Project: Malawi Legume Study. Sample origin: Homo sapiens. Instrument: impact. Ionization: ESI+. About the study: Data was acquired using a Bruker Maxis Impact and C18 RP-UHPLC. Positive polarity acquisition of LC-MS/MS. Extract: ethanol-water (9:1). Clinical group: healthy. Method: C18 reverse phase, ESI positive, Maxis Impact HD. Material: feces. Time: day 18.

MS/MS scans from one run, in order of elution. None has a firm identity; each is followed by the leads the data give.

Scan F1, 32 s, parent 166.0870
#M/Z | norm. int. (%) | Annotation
166.0879 | 39 | precursor
162.0088 | 4 | 
146.9309 | 3 | 
143.9965 | 4 | 
131.0492 | 3 | 
124.0901 | 3 | 
121.0839 | 8 | 
120.0814 | 100 | C8H10N+ phenylalanine immonium
103.0522 | 4 | 
102.9718 | 3 | 
84.9586 | 13 | 
Best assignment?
Likely Phenylalanine, NC(Cc1ccccc1)C(=O)O (C9H11NO2, [M+H]+). Likely class: Carboxylic acids and derivatives. A better scan would help confirm this. (p = 0.88).
Candidates for C9H11NO2 [M+H]+, with the chance of each: Phenylalanine, NC(Cc1ccccc1)C(=O)O: 0.88; not listed: 0.12

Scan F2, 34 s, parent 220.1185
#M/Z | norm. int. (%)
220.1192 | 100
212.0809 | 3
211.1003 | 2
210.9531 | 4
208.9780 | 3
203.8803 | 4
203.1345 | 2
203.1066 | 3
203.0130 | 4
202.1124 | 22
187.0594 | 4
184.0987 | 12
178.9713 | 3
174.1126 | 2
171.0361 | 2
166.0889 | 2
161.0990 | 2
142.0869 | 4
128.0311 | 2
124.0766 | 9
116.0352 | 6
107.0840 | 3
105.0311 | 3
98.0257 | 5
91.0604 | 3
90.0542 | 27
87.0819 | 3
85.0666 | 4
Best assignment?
Ion formula C9H18NO5+; adduct and structure open. A better scan would help confirm this.

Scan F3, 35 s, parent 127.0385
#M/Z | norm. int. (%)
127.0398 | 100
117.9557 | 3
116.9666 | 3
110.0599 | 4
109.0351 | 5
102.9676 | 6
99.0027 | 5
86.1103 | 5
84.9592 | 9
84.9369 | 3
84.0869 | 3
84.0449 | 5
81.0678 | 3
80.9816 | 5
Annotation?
Tentative composition C6H7O3+. A better scan would help confirm this.

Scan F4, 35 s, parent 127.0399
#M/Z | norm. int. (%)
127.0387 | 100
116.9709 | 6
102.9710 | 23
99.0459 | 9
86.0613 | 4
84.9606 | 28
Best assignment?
Tentative composition C6H7O3+. A better scan would help confirm this.

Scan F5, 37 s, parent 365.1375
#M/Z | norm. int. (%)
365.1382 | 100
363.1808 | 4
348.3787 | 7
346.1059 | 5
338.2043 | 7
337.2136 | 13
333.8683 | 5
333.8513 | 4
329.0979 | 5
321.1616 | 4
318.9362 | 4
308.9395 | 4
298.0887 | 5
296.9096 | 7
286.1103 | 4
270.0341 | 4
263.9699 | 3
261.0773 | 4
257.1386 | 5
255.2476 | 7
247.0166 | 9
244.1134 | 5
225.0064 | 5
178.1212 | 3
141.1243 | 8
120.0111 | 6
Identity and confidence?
Tentative composition C20H22NaO5+. Another ion of the same compound would help confirm this.

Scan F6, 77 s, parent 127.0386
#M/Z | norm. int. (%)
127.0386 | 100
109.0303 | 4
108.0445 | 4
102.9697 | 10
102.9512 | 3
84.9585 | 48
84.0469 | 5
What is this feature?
Likely inorganic or metal-containing ion. (p = 0.80)

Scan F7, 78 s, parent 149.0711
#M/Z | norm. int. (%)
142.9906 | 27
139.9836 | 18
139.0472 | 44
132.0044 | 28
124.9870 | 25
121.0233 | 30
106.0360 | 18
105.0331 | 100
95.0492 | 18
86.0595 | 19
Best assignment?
C8H9N2O+; most likely C8H8N2O as [M+H]+. No structure assigned.

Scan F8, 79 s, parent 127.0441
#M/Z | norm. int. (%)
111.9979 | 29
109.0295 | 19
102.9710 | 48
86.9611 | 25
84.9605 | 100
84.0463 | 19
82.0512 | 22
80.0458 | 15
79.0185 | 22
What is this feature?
No confident formula. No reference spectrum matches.

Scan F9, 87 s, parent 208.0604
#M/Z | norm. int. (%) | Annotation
208.0599 | 18 | precursor
190.0508 | 34 | C10H8NO3+ loss of H2O
163.0611 | 5 | 
162.0548 | 100 | C9H8NO2+ loss of CH2O2
Annotation?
C10H10NO4+; most likely C10H9NO4 as [M+H]+. No structure assigned. A better scan would help confirm this. (p = 0.88)

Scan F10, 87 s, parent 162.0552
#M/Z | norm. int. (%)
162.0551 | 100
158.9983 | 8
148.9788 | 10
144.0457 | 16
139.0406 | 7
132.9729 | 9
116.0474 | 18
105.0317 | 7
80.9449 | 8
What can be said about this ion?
Tentative composition C9H8NO2+.

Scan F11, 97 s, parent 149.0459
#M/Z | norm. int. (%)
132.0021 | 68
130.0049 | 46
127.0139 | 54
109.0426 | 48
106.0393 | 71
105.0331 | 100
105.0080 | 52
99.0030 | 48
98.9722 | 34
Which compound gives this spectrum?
C6H5N4O+; most likely C6H4N4O as [M+H]+. No structure assigned.

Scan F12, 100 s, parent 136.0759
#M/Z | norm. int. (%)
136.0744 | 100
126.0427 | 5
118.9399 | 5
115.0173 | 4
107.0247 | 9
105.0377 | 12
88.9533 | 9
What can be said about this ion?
Tentative composition C8H10NO+.

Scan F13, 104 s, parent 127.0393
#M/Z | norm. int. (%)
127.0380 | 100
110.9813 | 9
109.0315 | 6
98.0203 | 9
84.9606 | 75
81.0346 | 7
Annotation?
Tentative composition C6H7O3+.

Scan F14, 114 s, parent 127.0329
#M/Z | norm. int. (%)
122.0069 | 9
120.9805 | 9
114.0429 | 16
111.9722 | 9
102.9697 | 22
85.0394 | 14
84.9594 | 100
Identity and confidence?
Likely inorganic or metal-containing ion. (p = 0.80)

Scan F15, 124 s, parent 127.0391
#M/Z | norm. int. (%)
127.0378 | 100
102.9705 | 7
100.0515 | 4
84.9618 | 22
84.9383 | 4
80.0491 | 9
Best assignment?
Tentative composition C6H7O3+.
